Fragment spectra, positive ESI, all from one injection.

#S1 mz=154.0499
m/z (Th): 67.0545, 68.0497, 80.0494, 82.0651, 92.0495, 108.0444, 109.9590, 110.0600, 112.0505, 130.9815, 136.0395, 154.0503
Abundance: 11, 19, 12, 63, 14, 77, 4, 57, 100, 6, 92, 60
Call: Composition C7H8NO3+; not identified further. Eluted at 443 s.
Fragment ions: 67.0545: C5H7+ loss of C2HNO3; 68.0497: C4H6N+ loss of C3H2O3; 80.0494: C5H6N+ loss of C2H2O3; 82.0651: C5H8N+ loss of C2O3; 92.0495: C6H6N+ loss of CH2O3; 108.0444: C6H6NO+ loss of CH2O2; 110.0600: C6H8NO+ loss of CO2; 136.0395: C7H6NO2+ loss of H2O; 154.0503: precursor
Ranked candidates for C7H7NO3 [M+H]+: 0.03 3-Hydroxyanthranilic acid, Nc1c(O)cccc1C(=O)O; 0.03 5-Aminosalicylic acid, Nc1ccc(O)c(C(=O)O)c1; 0.03 3-amino-4-hydroxybenzoic acid, Nc1cc(C(=O)O)ccc1O; 0.03 2-Amino-5-hydroxybenzoic acid, Nc1ccc(O)cc1C(=O)O; 0.88 not listed

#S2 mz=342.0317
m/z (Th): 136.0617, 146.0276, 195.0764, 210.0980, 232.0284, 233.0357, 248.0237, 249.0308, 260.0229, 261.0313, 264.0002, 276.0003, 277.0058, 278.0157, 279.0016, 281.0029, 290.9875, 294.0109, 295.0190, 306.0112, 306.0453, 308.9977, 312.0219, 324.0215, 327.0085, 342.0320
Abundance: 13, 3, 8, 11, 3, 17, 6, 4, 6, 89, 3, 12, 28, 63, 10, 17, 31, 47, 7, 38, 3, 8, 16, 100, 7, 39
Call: Precursor loses H2O to 324.0215, CH2O to 312.0219, 2 H2O to 306.0112, CH2O2 + H2O to 278.0157. By mass alone: 136.0617 C5H6N5+. Ranked ion formulas (unconfirmed): C11H12N5O4S2+ (score 0.42, explains 100%). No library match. Eluted at 441 s.

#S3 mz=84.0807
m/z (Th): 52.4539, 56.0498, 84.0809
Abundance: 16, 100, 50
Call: Composition C5H10N+; not identified further. This scan alone may not settle the call. Eluted at 437 s.
Fragment ions: 56.0498: C3H6N+ loss of C2H4; 84.0809: precursor
Ranked candidates for C5H11NO [M+H-H2O]+: 0.08 Prolinol, OCC1CCCN1; 0.03 piperidin-4-ol, OC1CCNCC1; 0.89 not listed

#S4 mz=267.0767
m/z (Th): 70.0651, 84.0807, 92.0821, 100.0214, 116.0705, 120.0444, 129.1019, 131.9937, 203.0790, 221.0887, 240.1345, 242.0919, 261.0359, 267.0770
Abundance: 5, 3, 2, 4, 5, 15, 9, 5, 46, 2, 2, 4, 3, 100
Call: By mass alone: 129.1019 C6H13N2O+, 116.0705 C5H10NO2+, 84.0807 C5H10N+, 70.0651 C4H8N+. No formula scored well. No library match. Eluted at 440 s.

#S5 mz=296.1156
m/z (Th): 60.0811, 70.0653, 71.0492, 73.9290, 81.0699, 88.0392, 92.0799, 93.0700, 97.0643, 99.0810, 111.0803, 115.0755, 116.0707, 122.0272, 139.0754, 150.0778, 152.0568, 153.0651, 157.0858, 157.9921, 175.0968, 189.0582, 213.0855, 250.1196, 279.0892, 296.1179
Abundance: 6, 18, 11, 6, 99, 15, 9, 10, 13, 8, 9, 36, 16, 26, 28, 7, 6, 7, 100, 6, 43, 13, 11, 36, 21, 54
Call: Ion formula probably C11H22NO6S+. Eluted at 442 s.
Fragment ions: 60.0811: C3H10N+; 70.0653: C4H8N+; 71.0492: C4H7O+; 81.0699: C6H9+; 88.0392: C3H6NO2+; 93.0700: C7H9+; 97.0643: C6H9O+; 99.0810: C6H11O+; 111.0803: C7H11O+; 115.0755: C6H11O2+; 116.0707: C5H10NO2+; 122.0272: C3H8NO2S+; 139.0754: C8H11O2+; 157.0858: C8H13O3+; 175.0968: C8H15O4+; 189.0582: C8H13O3S+; 279.0892: C11H19O6S+ loss of NH3; 296.1179: precursor

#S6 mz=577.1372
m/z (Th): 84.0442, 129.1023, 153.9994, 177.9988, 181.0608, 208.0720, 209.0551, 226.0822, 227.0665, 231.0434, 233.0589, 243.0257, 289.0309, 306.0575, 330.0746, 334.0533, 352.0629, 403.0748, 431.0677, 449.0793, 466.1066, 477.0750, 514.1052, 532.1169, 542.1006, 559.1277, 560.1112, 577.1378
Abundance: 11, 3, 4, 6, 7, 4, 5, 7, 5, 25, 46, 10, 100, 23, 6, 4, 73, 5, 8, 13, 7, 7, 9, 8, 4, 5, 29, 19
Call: Precursor loses NH3 to 560.1112. By mass alone: 84.0442 C4H6NO+. Ranked ion formulas (unconfirmed): C28H25N4O8S+ (score 0.25, explains 100%). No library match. Eluted at 440 s.

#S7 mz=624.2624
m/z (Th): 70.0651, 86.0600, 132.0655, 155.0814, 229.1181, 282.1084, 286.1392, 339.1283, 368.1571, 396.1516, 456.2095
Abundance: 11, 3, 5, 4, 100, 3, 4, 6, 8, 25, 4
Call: By mass alone: 132.0655 C5H10NO3+, 70.0651 C4H8N+. No formula scored well. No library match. Eluted at 440 s.

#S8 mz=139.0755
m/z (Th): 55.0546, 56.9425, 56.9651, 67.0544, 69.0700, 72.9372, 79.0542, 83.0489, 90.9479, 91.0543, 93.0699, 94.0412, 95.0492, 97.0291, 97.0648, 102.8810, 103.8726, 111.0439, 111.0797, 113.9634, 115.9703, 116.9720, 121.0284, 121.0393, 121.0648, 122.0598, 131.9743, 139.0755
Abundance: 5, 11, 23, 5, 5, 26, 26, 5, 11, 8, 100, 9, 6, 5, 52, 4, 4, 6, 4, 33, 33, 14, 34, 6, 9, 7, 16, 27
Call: Composition C8H11O2+; not identified further. Eluted at 440 s.

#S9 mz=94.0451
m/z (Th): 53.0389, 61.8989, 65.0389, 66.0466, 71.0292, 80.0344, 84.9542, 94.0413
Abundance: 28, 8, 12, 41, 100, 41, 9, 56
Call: No formula scored well. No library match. Eluted at 436 s.

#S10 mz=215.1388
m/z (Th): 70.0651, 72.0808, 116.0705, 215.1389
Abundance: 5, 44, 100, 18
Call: Likely Valylproline, CC(C)C(N)C(=O)N1CCCC1C(=O)O or a close isomer (C10H18N2O3, [M+H]+). Class: Carboxylic acids and derivatives. Eluted at 441 s.
Fragment ions: 70.0651: C4H8N+; 72.0808: C4H10N+; 116.0705: C5H10NO2+ loss of C5H9NO; 215.1389: precursor
Ranked candidates for C10H18N2O3 [M+H]+: 0.77 Valylproline, CC(C)C(N)C(=O)N1CCCC1C(=O)O; 0.23 not listed

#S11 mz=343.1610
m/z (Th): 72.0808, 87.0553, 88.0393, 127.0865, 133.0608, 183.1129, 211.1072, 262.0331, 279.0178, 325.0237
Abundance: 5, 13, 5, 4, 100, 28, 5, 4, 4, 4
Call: C14H23N4O6+; most likely C14H22N4O6 as [M+H]+. No structure assigned. Class: Polypeptides. Eluted at 440 s.
Fragment ions: 72.0808: C4H10N+; 87.0553: C3H7N2O+; 88.0393: C3H6NO2+; 133.0608: C4H9N2O3+; 183.1129: C9H15N2O2+; 211.1072: C10H15N2O3+

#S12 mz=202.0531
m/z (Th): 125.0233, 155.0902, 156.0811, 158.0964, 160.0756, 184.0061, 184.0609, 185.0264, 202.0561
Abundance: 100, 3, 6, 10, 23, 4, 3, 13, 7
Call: Ion formula probably C8H12NO3S+. Eluted at 432 s.
Fragment ions: 125.0233: C6H5O3+ loss of C2H7NS; 185.0264: C8H9O3S+ loss of NH3

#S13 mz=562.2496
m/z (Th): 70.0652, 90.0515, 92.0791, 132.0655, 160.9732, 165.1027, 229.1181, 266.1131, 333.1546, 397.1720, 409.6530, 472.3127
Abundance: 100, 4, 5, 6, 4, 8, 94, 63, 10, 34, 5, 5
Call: By mass alone: 165.1027 C9H13N2O+, 132.0655 C5H10NO3+, 70.0652 C4H8N+. Possible markers: 70.0652 (proline immonium). Ranked ion formulas (unconfirmed): C26H36N5O9+ (score 0.12, explains 80%). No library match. Eluted at 439 s.

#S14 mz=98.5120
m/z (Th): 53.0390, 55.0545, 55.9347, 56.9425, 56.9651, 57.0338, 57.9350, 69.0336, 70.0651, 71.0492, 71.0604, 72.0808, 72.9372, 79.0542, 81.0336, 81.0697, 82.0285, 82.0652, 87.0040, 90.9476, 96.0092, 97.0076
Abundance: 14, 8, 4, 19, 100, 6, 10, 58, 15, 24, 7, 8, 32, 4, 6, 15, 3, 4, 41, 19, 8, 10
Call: No formula scored well. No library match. Eluted at 439 s.

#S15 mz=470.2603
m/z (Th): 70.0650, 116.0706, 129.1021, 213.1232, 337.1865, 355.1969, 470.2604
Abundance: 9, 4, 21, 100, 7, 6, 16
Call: By mass alone: 129.1021 C6H13N2O+, 70.0650 C4H8N+. Ranked ion formulas (unconfirmed): C21H36N5O7+ (score 0.29, explains 100%). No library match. Eluted at 440 s.

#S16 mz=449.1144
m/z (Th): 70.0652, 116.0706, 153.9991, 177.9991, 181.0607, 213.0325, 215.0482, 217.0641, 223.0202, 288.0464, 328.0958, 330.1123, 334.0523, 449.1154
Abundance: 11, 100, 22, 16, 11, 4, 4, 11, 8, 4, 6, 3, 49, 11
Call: By mass alone: 116.0706 C5H10NO2+, 70.0652 C4H8N+. No formula scored well. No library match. Eluted at 433 s.

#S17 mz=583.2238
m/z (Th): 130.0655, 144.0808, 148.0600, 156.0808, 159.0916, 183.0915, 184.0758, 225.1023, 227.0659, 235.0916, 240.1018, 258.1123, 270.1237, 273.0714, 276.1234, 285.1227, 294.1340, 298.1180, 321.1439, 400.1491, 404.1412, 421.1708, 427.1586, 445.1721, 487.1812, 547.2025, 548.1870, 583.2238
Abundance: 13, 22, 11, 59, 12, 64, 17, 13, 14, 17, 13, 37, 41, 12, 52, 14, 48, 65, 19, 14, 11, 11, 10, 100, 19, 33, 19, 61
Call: Precursor loses H2O + NH3 to 548.1870, 2 H2O to 547.2025, C6H10O5 to 421.1708. Ranked ion formulas (unconfirmed): C25H35N4O12+ (score 0.72, explains 100%); C26H39N4O7S2+ (score 0.09, explains 100%). Top candidate: [M+H]+ of C25H34N4O12. Under C25H35N4O12+: fragments: 548.1870 C25H30N3O11+, 547.2025 C25H31N4O10+, 400.1491 C20H22N3O6+, 321.1439 C16H21N2O5+, 298.1180 C16H16N3O3+, 294.1340 C15H20NO5+, 285.1227 C16H17N2O3+, 276.1234 C15H18NO4+, 273.0714 C10H13N2O7+, 270.1237 C15H16N3O2+, 258.1123 C15H16NO3+, 240.1018 C15H14NO2+, 235.0916 C8H15N2O6+, 227.0659 C9H11N2O5+, 225.1023 C14H13N2O+, 184.0758 C12H10NO+, 183.0915 C12H11N2+, 159.0916 C10H11N2+, 156.0808 C11H10N+, 148.0600 C5H10NO4+, 144.0808 C10H10N+, 130.0655 C9H8N+. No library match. Eluted at 444 s.

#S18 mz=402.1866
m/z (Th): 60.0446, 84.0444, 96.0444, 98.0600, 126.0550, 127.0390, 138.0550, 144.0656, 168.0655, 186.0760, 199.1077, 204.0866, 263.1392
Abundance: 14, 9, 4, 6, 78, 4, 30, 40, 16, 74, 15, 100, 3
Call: C17H28N3O8+; most likely C17H27N3O8 as [M+H]+. No structure assigned. Class: Organooxygen compounds. Eluted at 443 s.
Fragment ions: 60.0446: C2H6NO+; 84.0444: C4H6NO+; 96.0444: C5H6NO+; 98.0600: C5H8NO+; 126.0550: C6H8NO2+; 127.0390: C6H7O3+; 138.0550: C7H8NO2+; 144.0656: C6H10NO3+; 168.0655: C8H10NO3+; 186.0760: C8H12NO4+; 199.1077: C9H15N2O3+; 204.0866: C8H14NO5+

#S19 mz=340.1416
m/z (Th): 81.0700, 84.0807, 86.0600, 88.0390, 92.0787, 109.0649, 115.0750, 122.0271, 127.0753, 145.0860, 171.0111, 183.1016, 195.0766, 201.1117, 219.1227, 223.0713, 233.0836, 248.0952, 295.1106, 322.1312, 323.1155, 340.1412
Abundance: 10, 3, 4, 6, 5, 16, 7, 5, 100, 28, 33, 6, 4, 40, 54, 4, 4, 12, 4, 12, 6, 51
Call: Precursor loses H2O to 322.1312. Ranked ion formulas (unconfirmed): C13H26NO7S+ (score 0.65, explains 89%). Under C13H26NO7S+: assigned ions: 323.1155 C13H23O7S+, 322.1312 C13H24NO6S+, 248.0952 C10H18NO4S+, 219.1227 C10H19O5+, 201.1117 C10H17O4+, 183.1016 C10H15O3+, 171.0111 C7H7O3S+, 145.0860 C7H13O3+, 127.0753 C7H11O2+, 122.0271 C3H8NO2S+, 115.0750 C6H11O2+, 109.0649 C7H9O+, 88.0390 C3H6NO2+, 81.0700 C6H9+. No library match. Eluted at 439 s.

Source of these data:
Species: Homo sapiens
Preparation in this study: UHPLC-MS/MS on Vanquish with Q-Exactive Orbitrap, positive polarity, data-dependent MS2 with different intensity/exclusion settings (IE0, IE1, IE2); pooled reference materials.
Material: meconium
Method: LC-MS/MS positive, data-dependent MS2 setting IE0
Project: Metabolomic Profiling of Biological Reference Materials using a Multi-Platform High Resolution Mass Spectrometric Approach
Keywords: Metabolomics, Biofluid
MassIVE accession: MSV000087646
